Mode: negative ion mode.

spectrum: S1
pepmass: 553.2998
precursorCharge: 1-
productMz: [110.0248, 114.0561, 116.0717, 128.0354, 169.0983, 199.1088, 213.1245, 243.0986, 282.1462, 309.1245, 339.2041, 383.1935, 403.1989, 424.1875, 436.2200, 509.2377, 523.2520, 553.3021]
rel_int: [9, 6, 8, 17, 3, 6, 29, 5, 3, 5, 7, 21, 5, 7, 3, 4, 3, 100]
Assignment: Ion formula probably C25H41N6O8-. RT = 202 s CE 30.

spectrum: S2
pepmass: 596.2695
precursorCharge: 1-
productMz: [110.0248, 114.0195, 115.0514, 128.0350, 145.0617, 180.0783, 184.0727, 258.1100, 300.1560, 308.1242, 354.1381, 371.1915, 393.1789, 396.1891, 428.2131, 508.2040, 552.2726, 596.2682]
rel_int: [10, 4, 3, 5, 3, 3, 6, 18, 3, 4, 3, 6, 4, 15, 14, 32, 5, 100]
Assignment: Low-mass fragments fit 128.0350 C5H6NO3-, 114.0195 C4H4NO3-, 110.0248 C5H4NO2-. RT = 202 s CE 30.

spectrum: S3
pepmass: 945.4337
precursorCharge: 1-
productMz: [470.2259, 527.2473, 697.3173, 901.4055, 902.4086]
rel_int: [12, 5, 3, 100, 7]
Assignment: [M-H]- of C42H62N10O15; a weak lead is CC(C)CC(NC(=O)CNC(=O)C1CC(O)CN1C(=O)C(NC(=O)CNC(=O)C1CC(O)CN1C(=O)C(Cc1ccccc1)NC(=O)CN)C(C)O)C(=O)N1CC(O)CC1C(=O)NCC(=O)O or something close to it. RT = 202 s CE 30.
Structure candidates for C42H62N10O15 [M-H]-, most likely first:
- 52% CC(C)CC(NC(=O)CNC(=O)C1CC(O)CN1C(=O)C(NC(=O)CNC(=O)C1CC(O)CN1C(=O)C(Cc1ccccc1)NC(=O)CN)C(C)O)C(=O)N1CC(O)CC1C(=O)NCC(=O)O
- 48% not listed

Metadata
Organism or sample type: Lacticaseibacillus casei
Acquired on: Thermo Orbitrap Exploris 120
Preparation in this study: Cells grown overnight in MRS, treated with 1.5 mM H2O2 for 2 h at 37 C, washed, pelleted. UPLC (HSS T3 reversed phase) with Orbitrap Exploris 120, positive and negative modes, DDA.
Material: bacterial cells
Medium: MRS
Time: 2 hours
Method: negative ion mode, reversed phase
Genotype: wild type
Dose: 1.5 mM
Treatment: hydrogen peroxide oxidative stress
Dataset: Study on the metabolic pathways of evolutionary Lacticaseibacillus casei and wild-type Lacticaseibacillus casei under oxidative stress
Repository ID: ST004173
